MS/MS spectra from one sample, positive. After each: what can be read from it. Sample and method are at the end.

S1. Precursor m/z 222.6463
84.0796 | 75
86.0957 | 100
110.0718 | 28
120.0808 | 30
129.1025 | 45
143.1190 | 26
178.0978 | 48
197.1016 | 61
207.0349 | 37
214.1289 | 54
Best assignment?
Unknown. RT 1.2 min.

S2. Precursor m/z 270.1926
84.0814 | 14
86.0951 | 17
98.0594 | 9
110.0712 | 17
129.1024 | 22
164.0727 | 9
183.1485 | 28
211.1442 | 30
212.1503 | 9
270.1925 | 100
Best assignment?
Tentatively cyclo(L-Leu-Arg), CC(C)CC1NC(=O)C(CCCNC(=N)N)NC1=O or a related isomer (C12H23N5O2, [M+H]+). Class: Carboxylic acids and derivatives. This scan alone may not settle the call. RT 1.2 min.
Ranked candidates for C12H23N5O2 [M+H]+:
  cyclo(L-Leu-Arg), CC(C)CC1NC(=O)C(CCCNC(=N)N)NC1=O: 35%
  CCC(C)C1NC(=O)C(CCCNC(=N)N)NC1=O (in silico): 5%
  other: 60%
Peaks:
  270.1925 C12H24N5O2+ precursor
  211.1442 C11H19N2O2+ (loss of CH5N3)
  129.1024 C6H13N2O+
  110.0712 C5H8N3+
  98.0594 C5H8NO+
  84.0814 C5H10N+

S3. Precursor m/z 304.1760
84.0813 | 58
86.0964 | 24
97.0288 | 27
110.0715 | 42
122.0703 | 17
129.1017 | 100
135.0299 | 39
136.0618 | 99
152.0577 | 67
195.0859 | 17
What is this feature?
Best ion formula, uncertain: C15H22N5O2+. This scan alone may not settle the call. RT 1.2 min.
Ranked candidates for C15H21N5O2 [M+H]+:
  N=C(N)NCCCC1NC(=O)C(Cc2ccccc2)NC1=O: 47%
  other: 53%
Peaks:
  152.0577 C5H6N5O+
  136.0618 C5H6N5+
  135.0299 C5H3N4O+
  129.1017 C6H13N2O+
  110.0715 C5H8N3+
  97.0288 C5H5O2+
  86.0964 C5H12N+
  84.0813 C5H10N+

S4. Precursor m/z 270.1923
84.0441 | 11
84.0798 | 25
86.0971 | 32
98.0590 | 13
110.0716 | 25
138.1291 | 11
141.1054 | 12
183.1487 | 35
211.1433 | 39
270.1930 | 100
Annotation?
C12H24N5O2+; most likely C12H23N5O2 as [M+H]+. No structure assigned. Class: Carboxylic acids and derivatives. This scan alone may not settle the call. RT 1.2 min.
Ranked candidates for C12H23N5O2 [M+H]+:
  cyclo(L-Leu-Arg), CC(C)CC1NC(=O)C(CCCNC(=N)N)NC1=O: 35%
  CCC(C)C1NC(=O)C(CCCNC(=N)N)NC1=O (in silico): 5%
  other: 60%
Peaks:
  270.1930 C12H24N5O2+ precursor
  183.1487 C10H19N2O+ (loss of C2H5N3O)
  110.0716 C5H8N3+
  86.0971 C5H12N+
  84.0441 C4H6NO+

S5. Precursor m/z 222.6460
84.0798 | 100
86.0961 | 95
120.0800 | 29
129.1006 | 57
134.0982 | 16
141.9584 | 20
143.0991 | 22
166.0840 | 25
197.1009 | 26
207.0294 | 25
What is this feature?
Unassigned. RT 1.2 min.

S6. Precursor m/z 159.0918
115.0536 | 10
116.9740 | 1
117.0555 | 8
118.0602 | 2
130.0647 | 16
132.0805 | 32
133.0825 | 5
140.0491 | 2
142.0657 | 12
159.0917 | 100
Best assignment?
C10H11N2+; most likely C10H10N2 as [M+H]+. No structure assigned. This scan alone may not settle the call. RT 1.3 min.
Ranked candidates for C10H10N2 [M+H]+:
  1,2,3,4-tetrahydropyrrolo[2,3-b]indole, c1ccc2c3c([nH]c2c1)NCC3: 26%
  4-(1H-pyridin-4-ylidene)-1H-pyridine, C1=CC(=C2C=CNC=C2)C=CN1: 6%
  3-(aziridin-2-yl)-1H-indole, c1ccc2c(C3CN3)c[nH]c2c1: 4%
  1,2,3,4-tetrahydropyrrolo[3,4-b]indole, c1ccc2c3c([nH]c2c1)CNC3: 4%
  2-(1H-indol-3-yl)ethanimine, N=CCc1c[nH]c2ccccc12: 3%
  other: 57%
Peaks:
  159.0917 C10H11N2+ precursor
  142.0657 C10H8N+ (loss of NH3)
  132.0805 C9H10N+ (loss of HCN)
  130.0647 C9H8N+ (loss of CH3N)
  115.0536 C9H7+ (loss of CH4N2)

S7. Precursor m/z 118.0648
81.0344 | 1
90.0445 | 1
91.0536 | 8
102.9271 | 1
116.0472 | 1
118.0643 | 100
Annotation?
Composition C8H8N+; not identified further. This scan alone may not settle the call. RT 1.3 min.
Peaks:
  118.0643 C8H8N+ precursor
  91.0536 C7H7+ (loss of HCN)

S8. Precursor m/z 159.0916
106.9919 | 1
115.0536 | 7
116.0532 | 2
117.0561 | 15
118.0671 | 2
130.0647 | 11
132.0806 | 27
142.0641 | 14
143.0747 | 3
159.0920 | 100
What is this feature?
C10H11N2+; most likely C10H10N2 as [M+H]+. No structure assigned. This scan alone may not settle the call. RT 1.3 min.
Ranked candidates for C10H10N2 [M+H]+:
  1,2,3,4-tetrahydropyrrolo[2,3-b]indole, c1ccc2c3c([nH]c2c1)NCC3: 26%
  4-(1H-pyridin-4-ylidene)-1H-pyridine, C1=CC(=C2C=CNC=C2)C=CN1: 6%
  3-(aziridin-2-yl)-1H-indole, c1ccc2c(C3CN3)c[nH]c2c1: 4%
  1,2,3,4-tetrahydropyrrolo[3,4-b]indole, c1ccc2c3c([nH]c2c1)CNC3: 4%
  2-(1H-indol-3-yl)ethanimine, N=CCc1c[nH]c2ccccc12: 3%
  other: 57%
Peaks:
  159.0920 C10H11N2+ precursor
  132.0806 C9H10N+ (loss of HCN)
  130.0647 C9H8N+ (loss of CH3N)
  115.0536 C9H7+ (loss of CH4N2)

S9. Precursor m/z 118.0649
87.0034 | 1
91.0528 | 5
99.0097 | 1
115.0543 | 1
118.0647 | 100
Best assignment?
Composition C8H8N+; not identified further. This scan alone may not settle the call. RT 1.3 min.

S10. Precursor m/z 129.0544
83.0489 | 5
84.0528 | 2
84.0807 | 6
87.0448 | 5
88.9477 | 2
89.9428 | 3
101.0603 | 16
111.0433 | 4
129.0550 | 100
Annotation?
Precursor loses H2O to 111.0433, CO to 101.0603, C2H2O to 87.0448, CH2O2 to 83.0489. Fragments with one fitting formula: 101.0603 C5H9O2+, 87.0448 C4H7O2+. RT 1.3 min.

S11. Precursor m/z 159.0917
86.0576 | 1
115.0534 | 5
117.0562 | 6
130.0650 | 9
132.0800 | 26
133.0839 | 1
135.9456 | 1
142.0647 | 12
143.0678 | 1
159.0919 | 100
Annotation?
Composition C10H11N2+; not identified further. This scan alone may not settle the call. RT 1.3 min.

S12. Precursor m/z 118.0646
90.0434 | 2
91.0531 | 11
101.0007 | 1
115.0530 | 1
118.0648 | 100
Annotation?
Composition C8H8N+; not identified further. This scan alone may not settle the call. RT 1.3 min.

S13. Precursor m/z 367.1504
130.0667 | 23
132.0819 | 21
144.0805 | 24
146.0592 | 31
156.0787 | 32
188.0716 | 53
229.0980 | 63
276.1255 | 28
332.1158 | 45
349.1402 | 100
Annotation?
[M+H]+ of C17H22N2O7; probably 1-beta-D-Glucopyranosyl-L-tryptophan, NC(Cc1cn(C2OC(CO)C(O)C(O)C2O)c2ccccc12)C(=O)O or a near isomer. RT 1.3 min.
Ranked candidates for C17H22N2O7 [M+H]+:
  Tryptophan 2-C-mannoside, NC(Cc1c(C2OC(CO)C(O)C(O)C2O)[nH]c2ccccc12)C(=O)O: 30%
  1-beta-D-Glucopyranosyl-L-tryptophan, NC(Cc1cn(C2OC(CO)C(O)C(O)C2O)c2ccccc12)C(=O)O: 22%
  O=C(O)C1Cc2c([nH]c3ccccc23)C(C(O)C(O)C(O)C(O)CO)N1: 3%
  other: 45%
Peaks:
  349.1402 C17H21N2O6+ (loss of H2O)
  229.0980 C13H13N2O2+
  188.0716 C11H10NO2+
  144.0805 C10H10N+
  132.0819 C9H10N+

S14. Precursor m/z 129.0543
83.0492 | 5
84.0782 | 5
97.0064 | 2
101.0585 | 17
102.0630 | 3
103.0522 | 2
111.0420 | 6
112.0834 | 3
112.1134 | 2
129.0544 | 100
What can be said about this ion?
Composition C6H9O3+; not identified further. This scan alone may not settle the call. RT 1.3 min.

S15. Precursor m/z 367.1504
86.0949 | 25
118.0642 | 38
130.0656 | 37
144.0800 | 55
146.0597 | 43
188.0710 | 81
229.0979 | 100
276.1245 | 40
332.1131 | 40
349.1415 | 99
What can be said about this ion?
[M+H]+ of C17H22N2O7; probably 1-beta-D-Glucopyranosyl-L-tryptophan, NC(Cc1cn(C2OC(CO)C(O)C(O)C2O)c2ccccc12)C(=O)O or a near isomer. RT 1.3 min.
Ranked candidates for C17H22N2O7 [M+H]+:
  1-beta-D-Glucopyranosyl-L-tryptophan, NC(Cc1cn(C2OC(CO)C(O)C(O)C2O)c2ccccc12)C(=O)O: 18%
  Tryptophan 2-C-mannoside, NC(Cc1c(C2OC(CO)C(O)C(O)C2O)[nH]c2ccccc12)C(=O)O: 11%
  other: 71%
Peaks:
  349.1415 C17H21N2O6+ (loss of H2O)
  332.1131 C17H18NO6+ (loss of H2O + NH3)
  276.1245 C15H18NO4+ (loss of C2H5NO3)
  229.0979 C13H13N2O2+
  188.0710 C11H10NO2+
  146.0597 C9H8NO+
  130.0656 C9H8N+

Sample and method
Species: Eggerthella lenta
Mass spectrometer: maXis
Study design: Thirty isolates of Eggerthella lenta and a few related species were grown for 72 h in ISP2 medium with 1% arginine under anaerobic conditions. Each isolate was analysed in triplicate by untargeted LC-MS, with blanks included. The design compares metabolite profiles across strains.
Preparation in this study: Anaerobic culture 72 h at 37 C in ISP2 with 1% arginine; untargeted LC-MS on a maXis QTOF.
Sample: strain: DSM2243UCSF; medium: ISP2 with 1% arginine; time: 72 h; method: maXis; setting: anaerobic, 37 C
Study: UCSF E lenta cultures of 30 isolates
Tags: culture
